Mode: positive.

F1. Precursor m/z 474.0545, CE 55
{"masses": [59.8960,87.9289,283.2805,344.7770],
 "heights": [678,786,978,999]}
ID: Likely inorganic or metal-containing ion. Retention 23.4 min.

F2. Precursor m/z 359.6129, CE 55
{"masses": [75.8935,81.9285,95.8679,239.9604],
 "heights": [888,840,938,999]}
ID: Likely inorganic or metal-containing ion. Retention 22.5 min.

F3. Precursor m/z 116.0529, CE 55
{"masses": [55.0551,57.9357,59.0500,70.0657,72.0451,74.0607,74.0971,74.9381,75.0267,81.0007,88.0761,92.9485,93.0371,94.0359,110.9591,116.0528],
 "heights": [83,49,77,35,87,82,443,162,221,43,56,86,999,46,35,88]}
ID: Best ion formula, uncertain: C5H10NS+. The call may need more than this one scan. Much of the strong signal is not assigned to this ion. The spectrum may be mixed. Retention 16.3 min.

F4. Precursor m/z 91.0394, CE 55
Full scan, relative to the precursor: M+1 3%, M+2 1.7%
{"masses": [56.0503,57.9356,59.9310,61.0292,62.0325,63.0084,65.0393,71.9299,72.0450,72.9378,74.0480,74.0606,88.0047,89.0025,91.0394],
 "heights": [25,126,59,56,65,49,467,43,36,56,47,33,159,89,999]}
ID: Losses from the precursor: C2H4 to 63.0084, CH2O to 61.0292. Retention 22.0 min.

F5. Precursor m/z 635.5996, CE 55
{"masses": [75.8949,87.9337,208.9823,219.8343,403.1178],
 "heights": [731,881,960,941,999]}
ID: Likely inorganic or metal-containing ion. Retention 21.1 min.

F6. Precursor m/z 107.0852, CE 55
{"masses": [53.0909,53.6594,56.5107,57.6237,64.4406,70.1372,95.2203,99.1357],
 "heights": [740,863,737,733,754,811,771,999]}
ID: Best ion formula, uncertain: C8H11+. This scan alone may not settle the call. Much of the strong signal is not assigned to this ion. Retention 20.6 min.

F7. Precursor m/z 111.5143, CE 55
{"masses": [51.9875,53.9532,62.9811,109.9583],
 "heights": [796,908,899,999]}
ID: Likely inorganic or metal-containing ion. Retention 22.7 min.

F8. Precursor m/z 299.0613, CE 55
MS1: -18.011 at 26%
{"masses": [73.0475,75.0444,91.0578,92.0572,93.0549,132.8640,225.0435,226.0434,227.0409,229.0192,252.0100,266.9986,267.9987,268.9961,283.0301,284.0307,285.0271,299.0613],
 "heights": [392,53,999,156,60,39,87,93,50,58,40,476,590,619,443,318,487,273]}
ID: Fragments with one fitting formula: 93.0549 C3H9O3+, 75.0444 C3H7O2+. Retention 19.8 min.

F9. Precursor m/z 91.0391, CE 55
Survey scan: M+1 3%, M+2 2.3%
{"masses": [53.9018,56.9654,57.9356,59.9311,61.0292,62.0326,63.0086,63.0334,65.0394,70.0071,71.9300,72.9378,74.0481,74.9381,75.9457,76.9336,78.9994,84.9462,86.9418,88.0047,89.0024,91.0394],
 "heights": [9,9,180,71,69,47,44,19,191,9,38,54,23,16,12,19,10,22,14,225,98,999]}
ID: Best ion formula, uncertain: C3H7O3+. The call may need more than this one scan. Retention 21.6 min.

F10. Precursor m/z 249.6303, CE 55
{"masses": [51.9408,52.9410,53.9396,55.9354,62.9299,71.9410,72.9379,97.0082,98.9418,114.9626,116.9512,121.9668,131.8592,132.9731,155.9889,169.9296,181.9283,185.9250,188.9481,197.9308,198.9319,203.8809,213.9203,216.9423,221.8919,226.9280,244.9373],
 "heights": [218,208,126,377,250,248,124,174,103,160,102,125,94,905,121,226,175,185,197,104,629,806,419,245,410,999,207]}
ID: Likely inorganic or metal-containing ion. Retention 21.3 min.

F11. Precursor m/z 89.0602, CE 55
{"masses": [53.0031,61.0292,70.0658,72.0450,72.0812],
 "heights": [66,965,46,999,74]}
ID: Losses from the precursor: C2H4 to 61.0292. The spectrum may be mixed. Retention 15.6 min.

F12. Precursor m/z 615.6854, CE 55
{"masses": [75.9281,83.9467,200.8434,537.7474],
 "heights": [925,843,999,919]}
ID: Likely inorganic or metal-containing ion. Retention 21.2 min.

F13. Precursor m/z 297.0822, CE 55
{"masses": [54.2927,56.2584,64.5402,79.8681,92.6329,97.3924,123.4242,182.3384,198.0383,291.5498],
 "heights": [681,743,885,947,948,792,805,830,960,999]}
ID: Likely siloxane background ion. This scan alone may not settle the call. Retention 21.4 min.

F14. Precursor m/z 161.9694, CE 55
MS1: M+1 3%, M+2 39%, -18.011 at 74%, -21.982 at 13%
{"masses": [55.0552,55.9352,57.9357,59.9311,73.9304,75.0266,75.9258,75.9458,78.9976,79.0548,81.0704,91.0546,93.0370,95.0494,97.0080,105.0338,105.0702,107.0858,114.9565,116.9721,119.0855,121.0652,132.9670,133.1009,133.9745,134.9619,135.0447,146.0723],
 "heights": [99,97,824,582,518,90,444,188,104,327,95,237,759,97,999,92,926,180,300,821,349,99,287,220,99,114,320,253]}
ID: No confident match or formula. Retention 20.8 min.

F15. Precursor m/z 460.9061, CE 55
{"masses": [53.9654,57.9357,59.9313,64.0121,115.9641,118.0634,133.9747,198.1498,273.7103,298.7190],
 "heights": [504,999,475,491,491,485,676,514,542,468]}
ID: Likely inorganic or metal-containing ion. Retention 21.2 min.

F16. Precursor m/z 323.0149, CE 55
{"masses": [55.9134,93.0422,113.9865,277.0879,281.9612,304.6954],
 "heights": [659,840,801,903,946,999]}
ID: Likely inorganic or metal-containing ion. Retention 23.3 min.

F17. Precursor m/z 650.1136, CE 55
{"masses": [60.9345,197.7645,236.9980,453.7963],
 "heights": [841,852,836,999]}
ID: Likely inorganic or metal-containing ion. Retention 22.7 min.

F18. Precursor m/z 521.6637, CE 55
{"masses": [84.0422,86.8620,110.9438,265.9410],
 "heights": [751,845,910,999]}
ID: Likely inorganic or metal-containing ion. Retention 22.9 min.

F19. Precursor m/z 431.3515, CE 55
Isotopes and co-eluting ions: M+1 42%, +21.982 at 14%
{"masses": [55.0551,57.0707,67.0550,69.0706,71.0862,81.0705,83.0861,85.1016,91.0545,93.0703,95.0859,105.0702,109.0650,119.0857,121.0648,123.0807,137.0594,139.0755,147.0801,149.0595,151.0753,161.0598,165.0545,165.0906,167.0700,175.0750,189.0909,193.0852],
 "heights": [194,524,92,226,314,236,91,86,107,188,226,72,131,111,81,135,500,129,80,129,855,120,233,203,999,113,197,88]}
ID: Best ion formula, uncertain: C28H47O3+. Retention 15.7 min.
Assigned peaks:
  m/z 55.0551 C4H7+
  m/z 57.0707 C4H9+
  m/z 67.0550 C5H7+
  m/z 69.0706 C5H9+
  m/z 71.0862 C5H11+
  m/z 81.0705 C6H9+
  m/z 83.0861 C6H11+
  m/z 85.1016 C6H13+
  m/z 91.0545 C7H7+
  m/z 93.0703 C7H9+
  m/z 95.0859 C7H11+
  m/z 105.0702 C8H9+
  m/z 109.0650 C7H9O+
  m/z 119.0857 C9H11+
  m/z 121.0648 C8H9O+
  m/z 123.0807 C8H11O+
  m/z 137.0594 C8H9O2+
  m/z 139.0755 C8H11O2+
  m/z 147.0801 C10H11O+
  m/z 149.0595 C9H9O2+
  m/z 151.0753 C9H11O2+
  m/z 161.0598 C10H9O2+
  m/z 165.0545 C9H9O3+
  m/z 165.0906 C10H13O2+
  m/z 167.0700 C9H11O3+
  m/z 175.0750 C11H11O2+
  m/z 189.0909 C12H13O2+
  m/z 193.0852 C11H13O3+
Candidates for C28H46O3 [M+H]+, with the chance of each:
  0.09 CC(=CCC1=C(O)C(C)=C(C)C(=O)C1=O)CCCC(C)CCCC(C)CCCC(C)C
  0.07 CC1=C(C)C2=C(CCC(C)(CCCC(C)CCCC(C)CCCC(C)C)O2)C(=O)C1=O
  0.04 COC1=C(CC=C(C)CCCC(C)CCCC(C)CCCC(C)C)C(=O)C(C)=CC1=O
  0.03 Cc1c(O)cc2c(c1C)OC(C)(CCCC(C)CCCC(C)CCCC(C)C)CC2=O
  0.77 other

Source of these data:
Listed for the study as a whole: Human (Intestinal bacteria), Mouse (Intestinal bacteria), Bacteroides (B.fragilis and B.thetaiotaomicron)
MS platform: Thermo Q-Exactive HF
This injection: time: 24 h; treatment: 13C-labelled inulin tracer; method: Fmoc-derivatization-LC-HRMS; material: culture medium supernatant
Title: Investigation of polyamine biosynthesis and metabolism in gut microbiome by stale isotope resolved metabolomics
